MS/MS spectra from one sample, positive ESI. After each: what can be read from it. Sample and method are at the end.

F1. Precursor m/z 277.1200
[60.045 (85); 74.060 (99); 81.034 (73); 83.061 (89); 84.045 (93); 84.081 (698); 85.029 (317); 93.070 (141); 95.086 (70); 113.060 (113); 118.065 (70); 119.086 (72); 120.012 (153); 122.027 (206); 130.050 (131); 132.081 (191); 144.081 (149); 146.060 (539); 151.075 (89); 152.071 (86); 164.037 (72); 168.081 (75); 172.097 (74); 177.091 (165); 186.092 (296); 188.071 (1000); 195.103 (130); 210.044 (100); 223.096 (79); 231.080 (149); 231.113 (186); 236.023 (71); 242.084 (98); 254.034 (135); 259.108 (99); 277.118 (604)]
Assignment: Best ion formula, uncertain: C14H17N2O4+. This scan alone may not settle the call. It comes off at 90 s.
Peak assignments: 277.118 = C14H17N2O4+ (precursor) | 259.108 = C14H15N2O3+ | 231.113 = C13H15N2O2+ | 223.096 = C12H15O4+ | 195.103 = C11H15O3+ | 188.071 = C11H10NO2+ | 186.092 = C12H12NO+ | 177.091 = C11H13O2+ | 172.097 = C8H14NO3+ | 168.081 = C12H10N+ | 152.071 = C8H10NO2+ | 151.075 = C9H11O2+ | 146.060 = C9H8NO+ | 144.081 = C10H10N+ | 132.081 = C9H10N+ | 130.050 = C5H8NO3+ | 119.086 = C9H11+ | 118.065 = C8H8N+ | 113.060 = C6H9O2+ | 95.086 = C7H11+ | 93.070 = C7H9+ | 85.029 = C4H5O2+ | 84.081 = C5H10N+ | 84.045 = C4H6NO+ | 83.061 = C4H7N2+ | 81.034 = C5H5O+ | 74.060 = C3H8NO+ | 60.045 = C2H6NO+

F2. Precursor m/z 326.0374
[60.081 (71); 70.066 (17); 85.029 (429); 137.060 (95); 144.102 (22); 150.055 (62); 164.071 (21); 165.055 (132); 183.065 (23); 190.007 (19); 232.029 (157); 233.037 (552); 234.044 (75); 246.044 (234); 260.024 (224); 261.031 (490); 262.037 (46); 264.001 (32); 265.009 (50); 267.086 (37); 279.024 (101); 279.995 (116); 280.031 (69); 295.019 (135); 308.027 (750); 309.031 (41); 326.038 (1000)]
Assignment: Likely Urothion, CSc1c(C(O)CO)sc2nc3nc(N)[nH]c(=O)c3nc12 (C11H11N5O3S2, [M+H]+). It comes off at 89 s.
Chance of each structure for C11H11N5O3S2 [M+H]+: Urothion, CSc1c(C(O)CO)sc2nc3nc(N)[nH]c(=O)c3nc12: 76% | none of these: 24%
Peak assignments: 326.038 = C11H12N5O3S2+ (precursor) | 308.027 = C11H10N5O2S2+ | 295.019 = C10H9N5O2S2+• | 279.995 = C9H6N5O2S2+ | 279.024 = C10H9N5OS2+• | 264.001 = C9H6N5OS2+ (piece *c1sc2nc3nc(N)[nH]c(=O)c3nc2c1SC) | 261.031 = C10H7N5O2S+• | 260.024 = C10H6N5O2S+ | 246.044 = C10H8N5OS+ | 234.044 = C9H8N5OS+ | 233.037 = C9H7N5OS+• | 232.029 = C9H6N5OS+ | 150.055 = C8H8NO2+ | 137.060 = C8H9O2+ | 85.029 = C4H5O2+

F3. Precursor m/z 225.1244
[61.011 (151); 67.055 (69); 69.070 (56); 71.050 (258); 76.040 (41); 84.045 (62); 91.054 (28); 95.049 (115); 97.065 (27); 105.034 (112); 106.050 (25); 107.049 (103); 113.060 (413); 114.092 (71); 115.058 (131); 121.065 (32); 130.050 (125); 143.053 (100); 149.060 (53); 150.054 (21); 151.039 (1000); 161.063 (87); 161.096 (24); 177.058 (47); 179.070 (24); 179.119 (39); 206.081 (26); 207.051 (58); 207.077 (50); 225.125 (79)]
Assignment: C11H17N2O3+; most likely C11H16N2O3 as [M+H]+. No structure assigned. It comes off at 88 s.
Peak assignments: 225.125 = C11H17N2O3+ (precursor) | 151.039 = C8H7O3+ | 149.060 = C9H9O2+ | 130.050 = C5H8NO3+ | 114.092 = C6H12NO+ | 113.060 = C6H9O2+ | 107.049 = C7H7O+ | 105.034 = C7H5O+ | 95.049 = C6H7O+ | 84.045 = C4H6NO+ | 76.040 = C2H6NO2+ | 71.050 = C4H7O+ | 69.070 = C5H9+ | 67.055 = C5H7+

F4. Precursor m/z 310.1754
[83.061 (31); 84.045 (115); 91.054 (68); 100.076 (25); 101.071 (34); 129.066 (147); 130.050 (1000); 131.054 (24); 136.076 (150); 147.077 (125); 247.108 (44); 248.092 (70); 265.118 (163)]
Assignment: Best ion formula, uncertain: C15H24N3O4+. It comes off at 92 s.
Peak assignments: 265.118 = C13H17N2O4+ | 247.108 = C13H15N2O3+ | 147.077 = C5H11N2O3+ | 136.076 = C8H10NO+ | 130.050 = C5H8NO3+ | 129.066 = C5H9N2O2+ | 91.054 = C7H7+ | 84.045 = C4H6NO+

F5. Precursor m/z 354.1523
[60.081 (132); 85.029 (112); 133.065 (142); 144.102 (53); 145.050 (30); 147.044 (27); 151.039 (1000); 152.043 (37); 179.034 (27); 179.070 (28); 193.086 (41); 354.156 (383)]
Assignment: Tentatively the lipid CAR 8:2;O3 (C15H25NO7, [M+Na]+). This ion alone may not settle the call. It comes off at 91 s.
Peak assignments: 354.156 = C15H25NNaO7+ (precursor) | 193.086 = C11H13O3+ | 151.039 = C8H7O3+ | 144.102 = C7H14NO2+ | 133.065 = C9H9O+ | 85.029 = C4H5O2+ | 60.081 = C3H10N+

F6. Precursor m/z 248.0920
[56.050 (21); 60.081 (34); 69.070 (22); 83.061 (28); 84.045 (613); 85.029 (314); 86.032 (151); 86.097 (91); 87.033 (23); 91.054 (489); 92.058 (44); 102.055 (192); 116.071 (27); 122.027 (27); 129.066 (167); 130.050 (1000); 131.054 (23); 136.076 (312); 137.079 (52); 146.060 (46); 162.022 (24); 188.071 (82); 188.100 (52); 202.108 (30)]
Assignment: Tentatively N-Phenylacetylglutamic acid, O=C(O)CCC(NC(=O)Cc1ccccc1)C(=O)O or a related isomer (C13H15NO5, [M+H-H2O]+). Likely class: Carboxylic acids and derivatives. It comes off at 88 s.
Chance of each structure for C13H15NO5 [M+H-H2O]+: N-Phenylacetylglutamic acid, O=C(O)CCC(NC(=O)Cc1ccccc1)C(=O)O: 43% | none of these: 57%
Peak assignments: 188.071 = C11H10NO2+ | 146.060 = C9H8NO+ | 136.076 = C8H10NO+ | 130.050 = C5H8NO3+ | 102.055 = C4H8NO2+ | 91.054 = C7H7+ | 85.029 = C4H5O2+ | 84.045 = C4H6NO+

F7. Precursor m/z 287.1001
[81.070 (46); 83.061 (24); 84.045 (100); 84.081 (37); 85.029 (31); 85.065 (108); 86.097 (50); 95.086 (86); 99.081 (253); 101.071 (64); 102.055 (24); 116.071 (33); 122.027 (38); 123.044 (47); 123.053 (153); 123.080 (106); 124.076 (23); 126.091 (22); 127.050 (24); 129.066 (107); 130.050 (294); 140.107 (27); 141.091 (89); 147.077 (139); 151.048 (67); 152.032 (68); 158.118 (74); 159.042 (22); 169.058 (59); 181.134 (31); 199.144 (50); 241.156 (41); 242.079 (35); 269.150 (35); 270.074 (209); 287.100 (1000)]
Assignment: [M+Na]+ of C13H16N2O4; best candidate, uncertain: Phenylacetylglutamine, NC(=O)CCC(NC(=O)Cc1ccccc1)C(=O)O. Likely class: Carboxylic acids and derivatives. It comes off at 91 s.
Chance of each structure for C13H16N2O4 [M+Na]+: Phenylacetylglutamine, NC(=O)CCC(NC(=O)Cc1ccccc1)C(=O)O: 65% | none of these: 35%
Peak assignments: 287.100 = C13H16N2NaO4+ (precursor) | 270.074 = C13H13NNaO4+ | 242.079 = C12H13NNaO3+ | 169.058 = C5H10N2NaO3+ | 159.042 = C8H8NaO2+ | 152.032 = C5H7NNaO3+ | 151.048 = C5H8N2NaO2+ | 147.077 = C5H11N2O3+ | 141.091 = C8H13O2+ | 140.107 = C8H14NO+ | 130.050 = C5H8NO3+ | 129.066 = C5H9N2O2+ | 127.050 = C5H7N2O2+ | 126.091 = C7H12NO+ | 124.076 = C7H10NO+ | 123.080 = C8H11O+ | 123.053 = C4H8N2NaO+ | 123.044 = C7H7O2+ | 116.071 = C5H10NO2+ | 102.055 = C4H8NO2+ | 101.071 = C4H9N2O+ | 99.081 = C6H11O+ | 95.086 = C7H11+ | 86.097 = C5H12N+ | 85.065 = C5H9O+ | 85.029 = C4H5O2+ | 84.081 = C5H10N+ | 84.045 = C4H6NO+ | 83.061 = C4H7N2+ | 81.070 = C6H9+

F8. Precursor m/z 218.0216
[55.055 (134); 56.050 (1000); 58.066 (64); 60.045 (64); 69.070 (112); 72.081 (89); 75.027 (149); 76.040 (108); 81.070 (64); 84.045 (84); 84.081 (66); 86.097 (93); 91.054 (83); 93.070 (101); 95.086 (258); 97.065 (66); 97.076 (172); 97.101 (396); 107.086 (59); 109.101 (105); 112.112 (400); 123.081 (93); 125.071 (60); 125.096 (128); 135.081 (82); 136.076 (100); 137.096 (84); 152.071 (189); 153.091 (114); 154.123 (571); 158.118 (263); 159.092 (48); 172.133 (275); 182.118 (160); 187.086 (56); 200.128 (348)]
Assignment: Best ion formula, uncertain: C9H9KNO3+. This ion alone may not settle the call. Some main peaks are unassigned, so the spectrum may be mixed. It comes off at 90 s.

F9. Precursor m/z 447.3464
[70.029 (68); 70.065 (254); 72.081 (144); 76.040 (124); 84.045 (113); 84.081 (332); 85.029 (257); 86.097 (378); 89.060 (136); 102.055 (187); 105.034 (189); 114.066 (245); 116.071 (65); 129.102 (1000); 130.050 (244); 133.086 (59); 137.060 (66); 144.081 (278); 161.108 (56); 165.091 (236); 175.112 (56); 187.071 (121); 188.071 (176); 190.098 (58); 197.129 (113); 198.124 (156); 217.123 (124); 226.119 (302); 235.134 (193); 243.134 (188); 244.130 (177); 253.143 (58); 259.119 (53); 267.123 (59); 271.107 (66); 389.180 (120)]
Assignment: Small ions: 161.108 C10H13N2+, 144.081 C10H10N+, 133.086 C6H13O3+, 130.050 C5H8NO3+, 129.102 C6H13N2O+, 116.071 C5H10NO2+, 114.066 C4H8N3O+, 102.055 C4H8NO2+, 89.060 C4H9O2+, 86.097 C5H12N+, 85.029 C4H5O2+, 84.081 C5H10N+, 84.045 C4H6NO+, 76.040 C2H6NO2+, 72.081 C4H10N+, 70.065 C4H8N+, 70.029 C3H4NO+. Commonly read as 86.097 (leucine or isoleucine immonium), 84.081 (lysine or pipecolate immonium), 70.065 (proline immonium), though other structures fit. No formula scored well. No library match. It comes off at 96 s.

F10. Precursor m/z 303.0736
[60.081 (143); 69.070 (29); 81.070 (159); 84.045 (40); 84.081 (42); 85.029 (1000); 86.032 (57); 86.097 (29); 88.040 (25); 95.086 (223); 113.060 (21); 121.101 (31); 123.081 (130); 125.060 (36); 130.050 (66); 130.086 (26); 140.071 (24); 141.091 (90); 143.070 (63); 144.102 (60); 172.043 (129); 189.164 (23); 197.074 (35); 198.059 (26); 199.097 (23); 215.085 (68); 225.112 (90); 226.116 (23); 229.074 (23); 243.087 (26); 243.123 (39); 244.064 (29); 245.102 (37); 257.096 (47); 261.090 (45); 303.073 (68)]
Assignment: Small ions: 144.102 C7H14NO2+, 143.070 C7H11O3+, 141.091 C8H13O2+, 130.050 C5H8NO3+, 123.081 C8H11O+, 95.086 C7H11+, 85.029 C4H5O2+, 81.070 C6H9+, 60.081 C3H10N+. Commonly read as 85.029 (the acylcarnitine marker), though other structures fit. No formula scored well. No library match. It comes off at 93 s.

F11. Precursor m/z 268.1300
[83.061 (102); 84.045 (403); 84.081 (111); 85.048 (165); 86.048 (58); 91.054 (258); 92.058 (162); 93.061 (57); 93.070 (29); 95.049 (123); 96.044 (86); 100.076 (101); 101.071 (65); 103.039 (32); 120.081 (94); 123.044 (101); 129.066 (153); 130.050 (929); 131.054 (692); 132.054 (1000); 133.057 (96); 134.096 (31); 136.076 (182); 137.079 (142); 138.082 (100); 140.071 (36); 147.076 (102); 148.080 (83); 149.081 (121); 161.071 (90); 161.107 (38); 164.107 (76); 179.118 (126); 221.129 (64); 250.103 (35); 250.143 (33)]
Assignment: Small ions: 147.076 C5H11N2O3+, 136.076 C8H10NO+, 130.050 C5H8NO3+, 129.066 C5H9N2O2+, 123.044 C7H7O2+, 120.081 C8H10N+, 101.071 C4H9N2O+, 100.076 C5H10NO+, 96.044 C5H6NO+, 95.049 C6H7O+, 91.054 C7H7+, 84.081 C5H10N+, 84.045 C4H6NO+, 83.061 C4H7N2+. Commonly read as 136.076 (tyrosine immonium), 91.054 (benzyl or tropylium), 84.045 (glutamate or glutamine fragment), though other structures fit. No formula scored well. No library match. It comes off at 96 s.

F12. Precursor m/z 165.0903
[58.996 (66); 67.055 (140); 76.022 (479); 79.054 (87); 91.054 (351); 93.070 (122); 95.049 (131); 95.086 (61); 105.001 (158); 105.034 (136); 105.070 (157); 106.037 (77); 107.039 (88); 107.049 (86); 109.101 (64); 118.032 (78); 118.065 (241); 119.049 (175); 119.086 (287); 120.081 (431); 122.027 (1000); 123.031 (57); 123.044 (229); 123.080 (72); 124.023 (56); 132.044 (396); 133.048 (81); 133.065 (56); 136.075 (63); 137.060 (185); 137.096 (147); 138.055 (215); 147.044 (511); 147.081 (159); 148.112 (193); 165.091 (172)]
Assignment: Neutral losses: C2H4 to 137.060, C3H6 to 123.044, CH2O2 to 119.086, C2H6O to 119.049. Small ions: 137.096 C9H13O+, 123.080 C8H11O+, 123.044 C7H7O2+, 120.081 C8H10N+, 119.086 C9H11+, 118.065 C8H8N+, 109.101 C8H13+, 107.049 C7H7O+, 105.070 C8H9+, 95.086 C7H11+, 95.049 C6H7O+, 93.070 C7H9+, 91.054 C7H7+, 79.054 C6H7+, 67.055 C5H7+. Commonly read as 120.081 (phenylalanine immonium), 91.054 (benzyl or tropylium), though other structures fit. No formula scored well. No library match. It comes off at 93 s.

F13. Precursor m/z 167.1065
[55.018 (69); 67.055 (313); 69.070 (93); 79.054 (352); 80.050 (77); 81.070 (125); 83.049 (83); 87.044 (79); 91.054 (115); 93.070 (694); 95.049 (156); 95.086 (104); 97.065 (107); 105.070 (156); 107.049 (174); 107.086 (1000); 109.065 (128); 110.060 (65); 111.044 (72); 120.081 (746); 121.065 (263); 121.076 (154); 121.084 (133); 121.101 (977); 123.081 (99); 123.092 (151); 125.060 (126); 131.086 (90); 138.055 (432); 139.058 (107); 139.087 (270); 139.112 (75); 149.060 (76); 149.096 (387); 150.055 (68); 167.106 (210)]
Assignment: Neutral losses: H2O to 149.096, CH2O2 to 121.101, C2H6O to 121.065, C2H4O2 to 107.086. Small ions: 149.096 C10H13O+, 139.112 C9H15O+, 139.087 C7H11N2O+, 125.060 C7H9O2+, 123.092 C7H11N2+, 123.081 C8H11O+, 121.101 C9H13+, 121.076 C7H9N2+, 121.065 C8H9O+, 120.081 C8H10N+, 111.044 C6H7O2+, 110.060 C6H8NO+, 109.065 C7H9O+, 107.086 C8H11+, 107.049 C7H7O+, 105.070 C8H9+, 97.065 C6H9O+, 95.086 C7H11+, 95.049 C6H7O+, 93.070 C7H9+, 91.054 C7H7+, 87.044 C4H7O2+, 83.049 C5H7O+, 81.070 C6H9+, 79.054 C6H7+, 69.070 C5H9+, 67.055 C5H7+, 55.018 C3H3O+. Commonly read as 120.081 (phenylalanine immonium), though other structures fit. No formula scored well. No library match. It comes off at 89 s.

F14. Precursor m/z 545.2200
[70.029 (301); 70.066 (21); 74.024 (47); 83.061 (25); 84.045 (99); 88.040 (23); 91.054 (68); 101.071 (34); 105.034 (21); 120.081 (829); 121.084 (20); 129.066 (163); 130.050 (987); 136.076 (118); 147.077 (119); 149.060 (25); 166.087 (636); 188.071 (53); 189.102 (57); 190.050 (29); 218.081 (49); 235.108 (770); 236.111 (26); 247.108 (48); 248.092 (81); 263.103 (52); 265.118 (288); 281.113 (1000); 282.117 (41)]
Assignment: Small ions: 147.077 C5H11N2O3+, 136.076 C8H10NO+, 130.050 C5H8NO3+, 129.066 C5H9N2O2+, 120.081 C8H10N+, 91.054 C7H7+, 84.045 C4H6NO+, 70.029 C3H4NO+. Commonly read as 120.081 (phenylalanine immonium), though other structures fit. No formula scored well. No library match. It comes off at 88 s.

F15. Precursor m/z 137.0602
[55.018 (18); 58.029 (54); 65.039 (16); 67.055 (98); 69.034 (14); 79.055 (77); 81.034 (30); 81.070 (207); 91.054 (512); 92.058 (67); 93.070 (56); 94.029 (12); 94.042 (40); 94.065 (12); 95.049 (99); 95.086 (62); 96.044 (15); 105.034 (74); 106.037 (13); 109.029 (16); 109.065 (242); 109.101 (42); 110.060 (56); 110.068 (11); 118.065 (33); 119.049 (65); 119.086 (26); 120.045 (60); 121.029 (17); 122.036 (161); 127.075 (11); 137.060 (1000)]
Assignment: C8H9O2+; most likely C8H8O2 as [M+H]+. No structure assigned. It comes off at 85 s.
Chance of each structure for C8H8O2 [M+H]+: 4-ethylcyclohexa-3,5-diene-1,2-dione, CCC1=CC(=O)C(=O)C=C1: 5% | 3-ethylcyclohexa-3,5-diene-1,2-dione, CCC1=CC=CC(=O)C1=O: 5% | 2,6-Dimethylbenzoquinone, CC1=CC(=O)C=C(C)C1=O: 4% | none of these: 86%
Peak assignments: 137.060 = C8H9O2+ (precursor) | 122.036 = C7H6O2+• | 119.049 = C8H7O+ | 109.065 = C7H9O+ | 105.034 = C7H5O+ | 95.049 = C6H7O+ | 93.070 = C7H9+ | 91.054 = C7H7+ | 81.070 = C6H9+ | 81.034 = C5H5O+ | 79.055 = C6H7+ | 67.055 = C5H7+

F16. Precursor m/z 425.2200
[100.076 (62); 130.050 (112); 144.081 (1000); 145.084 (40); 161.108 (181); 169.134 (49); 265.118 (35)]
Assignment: Small ions: 161.108 C10H13N2+, 144.081 C10H10N+, 130.050 C5H8NO3+, 100.076 C5H10NO+. No formula scored well. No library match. It comes off at 96 s.

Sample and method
Source: Homo sapiens
Acquired on: Q Exactive
Sample metadata: method: C18 positive ESI, Q Exactive; clinical group: healthy; extract: methanol; material: urine
Title: Amerindians UrbanizationGradient
Tags: feces, urine, skin, urban
Accession: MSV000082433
